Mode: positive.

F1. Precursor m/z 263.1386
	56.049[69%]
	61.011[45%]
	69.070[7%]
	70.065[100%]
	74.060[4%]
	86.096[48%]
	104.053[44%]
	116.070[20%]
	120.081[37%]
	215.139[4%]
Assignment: Tentative composition C14H19N2O3+. Possibly formed in the source. The spectrum may be mixed. RT = 124 s Collision energy 50.
Fragment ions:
56.049 C3H6N+
69.070 C5H9+ (C9H10N2O3 lost)
70.065 C4H8N+ (C10H11NO3 lost)
86.096 C5H12N+ (C9H7NO3 lost)
116.070 C5H10NO2+ (C9H9NO lost)
120.081 C8H10N+ (C6H9NO3 lost)

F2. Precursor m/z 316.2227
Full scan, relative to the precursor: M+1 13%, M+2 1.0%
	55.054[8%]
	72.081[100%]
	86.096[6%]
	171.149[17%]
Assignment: [M+H]+ of C15H29N3O4; probably CC(C)C(N)C(=O)NC(C(=O)NC(C(=O)O)C(C)C)C(C)C or a near isomer. Class: Polypeptides. RT = 124 s Collision energy 50.
Possible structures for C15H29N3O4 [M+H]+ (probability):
CC(C)C(N)C(=O)NC(C(=O)NC(C(=O)O)C(C)C)C(C)C: 77%
something else: 23%
Fragment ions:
55.054 C4H7+
72.081 C4H10N+
86.096 C5H12N+
171.149 C9H19N2O+ (C6H11NO3 lost)

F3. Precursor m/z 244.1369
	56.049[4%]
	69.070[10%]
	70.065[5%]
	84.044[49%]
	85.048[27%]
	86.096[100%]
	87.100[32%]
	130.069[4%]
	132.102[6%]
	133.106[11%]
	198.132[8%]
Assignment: Tentative composition C11H19N2O4+. What was isolated is the M+1 isotope of that ion. RT = 125 s Collision energy 50.

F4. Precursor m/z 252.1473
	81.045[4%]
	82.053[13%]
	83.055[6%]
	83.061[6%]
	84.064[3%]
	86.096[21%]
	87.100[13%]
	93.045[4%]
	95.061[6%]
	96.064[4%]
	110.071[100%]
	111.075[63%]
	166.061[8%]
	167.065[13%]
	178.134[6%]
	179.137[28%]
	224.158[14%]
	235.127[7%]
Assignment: Small ions: 110.071 C5H8N3+, 95.061 C5H7N2+, 86.096 C5H12N+. Commonly read as 110.071 (histidine immonium), 86.096 (leucine or isoleucine immonium), though other structures fit. The spectrum may be mixed. RT = 125 s Collision energy 50.

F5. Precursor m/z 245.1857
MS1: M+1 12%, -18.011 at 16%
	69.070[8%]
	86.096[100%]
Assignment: Tentatively H-Leu-Ile-OH, CCC(C)C(NC(=O)C(N)CC(C)C)C(=O)O or a related isomer (C12H24N2O3, [M+H]+). Class: Carboxylic acids and derivatives. RT = 125 s Collision energy 50.
Possible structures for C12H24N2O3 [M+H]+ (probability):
Isoleucylisoleucine, CCC(C)C(N)C(=O)NC(C(=O)O)C(C)CC: 6%
Leucylleucine, CC(C)CC(N)C(=O)NC(CC(C)C)C(=O)O: 5%
H-Leu-Ile-OH, CCC(C)C(NC(=O)C(N)CC(C)C)C(=O)O: 5%
H-Ile-Leu-OH, CCC(C)C(N)C(=O)NC(CC(C)C)C(=O)O: 4%
something else: 80%
Fragment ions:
69.070 C5H9+ (C7H16N2O3 lost)
86.096 C5H12N+ (C7H13NO3 lost)

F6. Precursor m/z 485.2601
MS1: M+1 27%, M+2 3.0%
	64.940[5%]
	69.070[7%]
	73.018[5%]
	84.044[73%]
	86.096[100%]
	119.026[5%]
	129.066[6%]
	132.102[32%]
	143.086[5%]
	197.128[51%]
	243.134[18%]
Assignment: Tentative composition C22H37N4O8+. RT = 125 s Collision energy 50.
Possible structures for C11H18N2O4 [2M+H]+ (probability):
Pyroglutamylleucine, CC(C)CC(NC(=O)C1CCC(=O)N1)C(=O)O: 30%
CC(C)CC1NC(=O)C(CCC(=O)O)NC1=O: 9%
PyroglutamylIsoleucine, CCC(C)C(NC(=O)C1CCC(=O)N1)C(=O)O: 5%
something else: 56%
Fragment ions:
69.070 C5H9+
84.044 C4H6NO+
86.096 C5H12N+
129.066 C5H9N2O2+
132.102 C6H14NO2+
143.086 C11H11+
197.128 C10H17N2O2+
243.134 C11H19N2O4+

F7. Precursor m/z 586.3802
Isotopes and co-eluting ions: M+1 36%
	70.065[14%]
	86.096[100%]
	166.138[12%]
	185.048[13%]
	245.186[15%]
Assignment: Tentative composition C28H52N5O8+. This spectrum alone may not be enough to confirm it. RT = 126 s Collision energy 50.
Fragment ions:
70.065 C4H8N+
86.096 C5H12N+
185.048 C11H7NO2+•
245.186 C12H25N2O3+

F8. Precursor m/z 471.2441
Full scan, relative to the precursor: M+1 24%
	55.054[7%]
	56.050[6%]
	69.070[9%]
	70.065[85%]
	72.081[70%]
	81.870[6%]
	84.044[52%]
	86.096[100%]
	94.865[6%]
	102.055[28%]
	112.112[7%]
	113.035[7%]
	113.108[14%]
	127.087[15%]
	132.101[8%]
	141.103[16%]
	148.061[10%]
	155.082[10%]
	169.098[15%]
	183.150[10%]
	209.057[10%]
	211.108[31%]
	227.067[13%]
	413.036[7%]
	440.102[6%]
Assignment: Likely formula C21H34N4O8 ([M+H]+, ion C21H35N4O8+). RT = 126 s Collision energy 50.
Possible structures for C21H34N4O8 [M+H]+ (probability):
CCC(C)C(NC(=O)C1CCC(=O)N1)C(=O)NC(C(=O)NC(CCC(=O)O)C(=O)O)C(C)C (in silico): 15%
CC(C)CC(NC(=O)C1CCC(=O)N1)C(=O)NC(C(=O)NC(CCC(=O)O)C(=O)O)C(C)C (in silico): 3%
something else: 82%
Fragment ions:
55.054 C4H7+
56.050 C3H6N+
69.070 C5H9+
70.065 C4H8N+
72.081 C4H10N+
84.044 C4H6NO+
86.096 C5H12N+
102.055 C4H8NO2+
112.112 C7H14N+
113.035 C4H5N2O2+
113.108 C6H13N2+
127.087 C6H11N2O+
132.101 C6H14NO2+
141.103 C7H13N2O+
148.061 C5H10NO4+
155.082 C7H11N2O2+
169.098 C8H13N2O2+
183.150 C10H19N2O+
211.108 C10H15N2O3+

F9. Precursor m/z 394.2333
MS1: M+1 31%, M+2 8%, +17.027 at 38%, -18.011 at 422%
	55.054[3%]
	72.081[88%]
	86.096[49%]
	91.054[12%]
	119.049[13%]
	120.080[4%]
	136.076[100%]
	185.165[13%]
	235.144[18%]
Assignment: Tentatively Tyr-Val-Leu, CC(C)CC(NC(=O)C(NC(=O)C(N)Cc1ccc(O)cc1)C(C)C)C(=O)O or a related isomer (C20H31N3O5, [M+H]+). RT = 127 s Collision energy 50.
Possible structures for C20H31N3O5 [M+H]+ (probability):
Tyr-Val-Leu, CC(C)CC(NC(=O)C(NC(=O)C(N)Cc1ccc(O)cc1)C(C)C)C(=O)O: 25%
Tyr-Val-Ile, CCC(C)C(NC(=O)C(NC(=O)C(N)Cc1ccc(O)cc1)C(C)C)C(=O)O: 7%
something else: 68%
Fragment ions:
72.081 C4H10N+
86.096 C5H12N+
91.054 C7H7+
119.049 C8H7O+
120.080 C8H10N+
136.076 C8H10NO+
185.165 C10H21N2O+
235.144 C13H19N2O2+ (C7H13NO3 lost)

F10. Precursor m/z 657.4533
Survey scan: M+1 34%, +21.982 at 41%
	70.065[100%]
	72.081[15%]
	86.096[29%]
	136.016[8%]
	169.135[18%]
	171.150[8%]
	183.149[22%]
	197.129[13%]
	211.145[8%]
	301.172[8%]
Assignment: Small ions: 86.096 C5H12N+, 72.081 C4H10N+, 70.065 C4H8N+. Commonly read as 86.096 (leucine or isoleucine immonium), 70.065 (proline immonium), though other structures fit. RT = 127 s Collision energy 50.

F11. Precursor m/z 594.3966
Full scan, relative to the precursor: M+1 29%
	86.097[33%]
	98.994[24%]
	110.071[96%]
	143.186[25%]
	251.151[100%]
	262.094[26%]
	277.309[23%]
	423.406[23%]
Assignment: Tentative composition C29H52N7O6+. RT = 127 s Collision energy 50.
Fragment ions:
86.097 C5H12N+
98.994 C3HNO3+•
110.071 C5H8N3+
251.151 C12H19N4O2+
262.094 C11H12N5O3+

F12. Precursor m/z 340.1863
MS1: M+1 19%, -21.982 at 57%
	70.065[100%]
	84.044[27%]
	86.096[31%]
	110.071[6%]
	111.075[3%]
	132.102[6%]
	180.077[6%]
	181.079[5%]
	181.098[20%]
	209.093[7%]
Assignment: Tentatively CCC(C)C(NC(=O)C1CCC(=O)N1)C(=O)N1CCCC1C(=O)O or a related isomer (C16H25N3O5, [M+H]+). RT = 127 s Collision energy 50.
Possible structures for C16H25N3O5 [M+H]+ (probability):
CCC(C)C(NC(=O)C1CCC(=O)N1)C(=O)N1CCCC1C(=O)O: 6%
CC(C)CC(NC(=O)C1CCCN1C(=O)C1CCC(=O)N1)C(=O)O (in silico): 3%
CCC(C)C(NC(=O)C1CCCN1C(=O)C1CCC(=O)N1)C(=O)O (in silico): 3%
something else: 88%
Fragment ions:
70.065 C4H8N+
84.044 C4H6NO+
86.096 C5H12N+
110.071 C5H8N3+
132.102 C6H14NO2+
180.077 C8H10N3O2+ (C8H16O3 lost)
181.098 C9H13N2O2+ (C7H13NO3 lost)

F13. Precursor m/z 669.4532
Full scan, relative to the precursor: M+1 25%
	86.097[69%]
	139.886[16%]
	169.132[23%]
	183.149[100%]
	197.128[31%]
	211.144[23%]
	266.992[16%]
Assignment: Tentative composition C33H61N6O8+. RT = 128 s Collision energy 50.
Fragment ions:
86.097 C5H12N+
183.149 C10H19N2O+
197.128 C10H17N2O2+
211.144 C11H19N2O2+

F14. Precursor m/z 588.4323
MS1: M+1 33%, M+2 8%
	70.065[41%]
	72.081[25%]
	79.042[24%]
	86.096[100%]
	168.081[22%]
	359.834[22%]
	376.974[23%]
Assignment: Small ions: 86.096 C5H12N+, 72.081 C4H10N+, 70.065 C4H8N+. Commonly read as 86.096 (leucine or isoleucine immonium), 70.065 (proline immonium), though other structures fit. RT = 128 s Collision energy 50.

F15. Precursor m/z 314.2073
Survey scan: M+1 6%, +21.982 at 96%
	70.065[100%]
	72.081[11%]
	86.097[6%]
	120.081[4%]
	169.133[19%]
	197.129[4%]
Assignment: Tentatively Pro-Val-Val, CC(C)C(NC(=O)C(NC(=O)C1CCCN1)C(C)C)C(=O)O or a related isomer (C15H27N3O4, [M+H]+). RT = 128 s Collision energy 50.
Possible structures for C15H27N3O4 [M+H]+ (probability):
Pro-Val-Val, CC(C)C(NC(=O)C(NC(=O)C1CCCN1)C(C)C)C(=O)O: 67%
something else: 33%
Fragment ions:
70.065 C4H8N+
72.081 C4H10N+
86.097 C5H12N+
169.133 C9H17N2O+ (C6H11NO3 lost)

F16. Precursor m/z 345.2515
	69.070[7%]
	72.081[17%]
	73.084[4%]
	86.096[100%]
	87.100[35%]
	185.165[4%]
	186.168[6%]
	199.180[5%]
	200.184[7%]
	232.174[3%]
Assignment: Small ions: 86.096 C5H12N+, 72.081 C4H10N+, 69.070 C5H9+. Commonly read as 86.096 (leucine or isoleucine immonium), though other structures fit. The spectrum may be mixed. RT = 128 s Collision energy 50.

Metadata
Organism or sample type: Escherichia coli
Acquired on: Thermo Orbitrap Exploris 240
Time: 4 h
Dose: 4x MIC
Strain: clinical isolate
Material: culture supernatant
Project: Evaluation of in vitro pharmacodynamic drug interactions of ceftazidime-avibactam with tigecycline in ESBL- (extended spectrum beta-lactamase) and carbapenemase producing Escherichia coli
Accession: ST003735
